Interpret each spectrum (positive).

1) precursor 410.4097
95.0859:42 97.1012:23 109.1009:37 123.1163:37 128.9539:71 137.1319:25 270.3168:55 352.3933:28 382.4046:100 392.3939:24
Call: Low-mass fragments fit 109.1009 C8H13+, 97.1012 C7H13+, 95.0859 C7H11+. RT = 35.1 min

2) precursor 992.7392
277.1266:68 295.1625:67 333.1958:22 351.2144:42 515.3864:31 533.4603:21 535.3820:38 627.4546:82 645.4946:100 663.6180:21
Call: Ion formula probably C57H102NO12+. This scan alone may not settle the call. Estimated probability 0.69. RT = 35.3 min.
Fragment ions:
  645.4946 C36H69O9+

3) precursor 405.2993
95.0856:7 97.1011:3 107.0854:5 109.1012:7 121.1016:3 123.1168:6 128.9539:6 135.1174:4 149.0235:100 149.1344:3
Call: Ion formula probably C25H41O4+. Class: Benzene and substituted derivatives. Estimated probability 0.69. RT = 35.3 min.
Fragment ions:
  95.0856 C7H11+
  107.0854 C8H11+
  109.1012 C8H13+
  123.1168 C9H15+
  149.0235 C8H5O3+

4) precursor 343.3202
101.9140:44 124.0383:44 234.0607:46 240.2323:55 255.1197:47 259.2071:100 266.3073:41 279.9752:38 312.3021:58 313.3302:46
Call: Ion formula probably C21H43O3+. This scan alone may not settle the call. RT = 35.8 min

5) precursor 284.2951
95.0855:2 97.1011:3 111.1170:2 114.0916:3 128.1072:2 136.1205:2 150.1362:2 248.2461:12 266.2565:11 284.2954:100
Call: Ion formula probably C18H38NO+. This scan alone may not settle the call. RT = 35.9 min

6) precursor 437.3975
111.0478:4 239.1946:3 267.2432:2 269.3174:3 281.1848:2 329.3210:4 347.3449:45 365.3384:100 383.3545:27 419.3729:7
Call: Ion formula probably C28H53O3+. This scan alone may not settle the call. RT = 36.1 min

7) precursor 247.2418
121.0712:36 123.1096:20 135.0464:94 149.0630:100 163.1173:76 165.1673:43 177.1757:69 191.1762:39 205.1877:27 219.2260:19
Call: Composition C18H31+; not identified further. This scan alone may not settle the call. Much of the strong signal is not assigned to this ion. RT = 36.2 min

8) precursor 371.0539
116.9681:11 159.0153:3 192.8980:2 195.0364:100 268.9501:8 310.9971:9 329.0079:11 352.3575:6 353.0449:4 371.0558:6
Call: Reads as metal adduct ion. Estimated probability 0.78. RT = 36.2 min

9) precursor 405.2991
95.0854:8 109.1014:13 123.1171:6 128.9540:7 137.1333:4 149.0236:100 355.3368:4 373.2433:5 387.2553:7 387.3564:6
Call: Ion formula probably C25H41O4+. Class: Benzene and substituted derivatives. Estimated probability 0.69. RT = 36.3 min.
Fragment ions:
  95.0854 C7H11+
  109.1014 C8H13+
  123.1171 C9H15+
  137.1333 C10H17+
  149.0236 C8H5O3+

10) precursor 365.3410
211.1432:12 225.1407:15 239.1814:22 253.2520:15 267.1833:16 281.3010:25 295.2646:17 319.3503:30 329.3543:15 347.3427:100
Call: Composition C24H45O2+; not identified further. This scan alone may not settle the call. Much of the strong signal is not assigned to this ion. RT = 36.4 min

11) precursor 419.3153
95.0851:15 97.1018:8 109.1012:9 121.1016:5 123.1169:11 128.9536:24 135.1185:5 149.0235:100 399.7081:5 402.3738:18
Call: Likely formula C26H42O4 ([M+H]+, ion C26H43O4+). Class: Benzene and substituted derivatives. Estimated probability 0.85. RT = 36.5 min.
Fragment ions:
  95.0851 C7H11+
  97.1018 C7H13+
  109.1012 C8H13+
  121.1016 C9H13+
  123.1169 C9H15+
  149.0235 C8H5O3+
Candidates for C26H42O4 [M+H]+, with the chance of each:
  Diisononyl phthalate, CC(C)CCCCCCOC(=O)c1ccccc1C(=O)OCCCCCCC(C)C (0.30)
  Dinonyl phthalate, CCCCCCCCCOC(=O)c1ccccc1C(=O)OCCCCCCCCC (0.04)
  2-octadecoxycarbonylbenzoic acid, CCCCCCCCCCCCCCCCCCOC(=O)c1ccccc1C(=O)O (0.03)
  something else (0.63)

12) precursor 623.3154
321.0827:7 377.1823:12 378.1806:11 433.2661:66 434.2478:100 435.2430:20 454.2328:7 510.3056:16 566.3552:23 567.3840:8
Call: Ion formula probably C33H51O7P2+. What was isolated is the M+2 isotope of that ion. RT = 36.8 min

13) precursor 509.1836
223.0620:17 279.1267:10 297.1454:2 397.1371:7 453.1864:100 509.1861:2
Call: Formula candidates: C26H29N4O5S+ 0.08. RT = 36.8 min

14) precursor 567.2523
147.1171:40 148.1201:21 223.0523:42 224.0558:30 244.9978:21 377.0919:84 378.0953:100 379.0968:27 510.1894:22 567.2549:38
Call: Low-mass fragments fit 147.1171 C11H15+. RT = 37.0 min

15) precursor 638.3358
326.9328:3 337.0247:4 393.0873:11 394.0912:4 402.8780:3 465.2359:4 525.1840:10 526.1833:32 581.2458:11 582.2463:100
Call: Ion formula probably C33H54NO7P2+. This ion alone may not settle the call. Much of the strong signal is not assigned to this ion. RT = 37.6 min

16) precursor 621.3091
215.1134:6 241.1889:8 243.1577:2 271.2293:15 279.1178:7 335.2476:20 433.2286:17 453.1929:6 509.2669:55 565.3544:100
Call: Composition C33H51O7P2+; not identified further. This scan alone may not settle the call. RT = 37.8 min

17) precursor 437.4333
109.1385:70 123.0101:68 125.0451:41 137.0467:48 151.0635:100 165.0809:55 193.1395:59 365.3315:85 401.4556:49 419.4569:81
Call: Composition C29H57O2+; not identified further. This scan alone may not settle the call. Much of the strong signal is not assigned to this ion. RT = 37.9 min

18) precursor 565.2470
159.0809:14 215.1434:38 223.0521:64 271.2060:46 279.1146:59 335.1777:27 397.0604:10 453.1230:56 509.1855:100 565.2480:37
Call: Ion formula probably C29H43O7P2+. Estimated probability 0.58. RT = 37.9 min.
Fragment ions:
  159.0809 C11H11O+
  215.1434 C15H19O+
  223.0521 C11H12O3P+
  271.2060 C19H27O+
  279.1146 C15H20O3P+
  335.1777 C19H28O3P+
  397.0604 C17H19O7P2+
  453.1230 C21H27O7P2+
  509.1855 C25H35O7P2+ (C4H8 lost)
  565.2480 precursor

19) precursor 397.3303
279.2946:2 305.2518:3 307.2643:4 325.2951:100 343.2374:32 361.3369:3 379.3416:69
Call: Ion formula probably C24H45O4+. This scan alone may not settle the call. Much of the strong signal is not assigned to this ion. RT = 39.0 min

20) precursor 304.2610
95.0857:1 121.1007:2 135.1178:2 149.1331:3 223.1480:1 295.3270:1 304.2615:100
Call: Tentatively the lipid FA 18:1 amide (C18H35NO, [M+Na]+). This ion alone may not settle the call. Estimated probability 0.56. RT = 39.1 min.
Fragment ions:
  95.0857 C7H11+
  121.1007 C9H13+
  135.1178 C10H15+
  149.1331 C11H17+
  304.2615 precursor

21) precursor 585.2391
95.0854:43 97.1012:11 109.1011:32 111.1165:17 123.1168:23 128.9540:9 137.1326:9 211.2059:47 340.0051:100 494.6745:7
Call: Low-mass fragments fit 137.1326 C10H17+, 123.1168 C9H15+, 111.1165 C8H15+, 109.1011 C8H13+, 97.1012 C7H13+, 95.0854 C7H11+. RT = 39.1 min

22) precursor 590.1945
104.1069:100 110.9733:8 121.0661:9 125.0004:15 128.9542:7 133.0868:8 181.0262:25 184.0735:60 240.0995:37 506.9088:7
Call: Low-mass fragments fit 133.0868 C6H13O3+, 104.1069 C5H14NO+. Often a marker: 104.1069 (choline); isomers are possible. RT = 39.2 min

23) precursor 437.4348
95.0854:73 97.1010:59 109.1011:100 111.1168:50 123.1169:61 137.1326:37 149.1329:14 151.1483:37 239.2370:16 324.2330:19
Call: Likely formula C29H56O2 ([M+H]+, ion C29H57O2+). Estimated probability 0.84. RT = 39.4 min.
Fragment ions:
  95.0854 C7H11+
  97.1010 C7H13+
  109.1011 C8H13+
  111.1168 C8H15+
  123.1169 C9H15+
  137.1326 C10H17+
  149.1329 C11H17+
  151.1483 C11H19+
  239.2370 C16H31O+

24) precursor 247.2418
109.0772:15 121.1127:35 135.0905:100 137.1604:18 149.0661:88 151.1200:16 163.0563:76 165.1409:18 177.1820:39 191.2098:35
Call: Composition C18H31+; not identified further. This scan alone may not settle the call. Much of the strong signal is not assigned to this ion. RT = 39.5 min

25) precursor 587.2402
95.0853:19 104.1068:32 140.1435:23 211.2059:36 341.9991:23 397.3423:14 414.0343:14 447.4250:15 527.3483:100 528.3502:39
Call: Low-mass fragments fit 140.1435 C9H18N+, 104.1068 C5H14NO+, 95.0853 C7H11+. Often a marker: 104.1068 (choline); isomers are possible. RT = 39.6 min

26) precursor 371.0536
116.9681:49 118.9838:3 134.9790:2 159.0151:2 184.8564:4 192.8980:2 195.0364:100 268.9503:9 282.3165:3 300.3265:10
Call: Reads as metal adduct ion. Estimated probability 0.78. RT = 39.7 min

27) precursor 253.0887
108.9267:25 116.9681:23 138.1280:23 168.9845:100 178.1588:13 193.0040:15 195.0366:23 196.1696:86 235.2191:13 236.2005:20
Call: Unknown. RT = 39.7 min

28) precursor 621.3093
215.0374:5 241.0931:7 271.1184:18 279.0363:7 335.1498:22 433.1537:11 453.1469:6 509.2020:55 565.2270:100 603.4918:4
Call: Composition C33H51O7P2+; not identified further. This scan alone may not settle the call. Much of the strong signal is not assigned to this ion. RT = 40.0 min

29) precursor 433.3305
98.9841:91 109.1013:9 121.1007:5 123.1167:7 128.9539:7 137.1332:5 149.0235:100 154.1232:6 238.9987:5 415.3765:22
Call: Ion formula probably C27H45O4+. RT = 40.1 min

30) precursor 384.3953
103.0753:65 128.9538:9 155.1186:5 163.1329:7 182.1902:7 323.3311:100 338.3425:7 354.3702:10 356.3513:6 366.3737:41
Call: Low-mass fragments fit 163.1329 C8H19O3+, 155.1186 C8H15N2O+, 103.0753 C5H11O2+. RT = 40.2 min

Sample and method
Source: Homo sapiens
Acquired on: LTQ Orbitrap Velos
Study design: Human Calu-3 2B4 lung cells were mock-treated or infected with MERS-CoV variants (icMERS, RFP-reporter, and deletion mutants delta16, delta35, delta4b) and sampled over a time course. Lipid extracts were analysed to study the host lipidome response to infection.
Time: 12 hours
Material: Calu-3 2B4 cells
Method: lipidomics, positive mode
Treatment: MERS-CoV delta4b mutant infection
Project: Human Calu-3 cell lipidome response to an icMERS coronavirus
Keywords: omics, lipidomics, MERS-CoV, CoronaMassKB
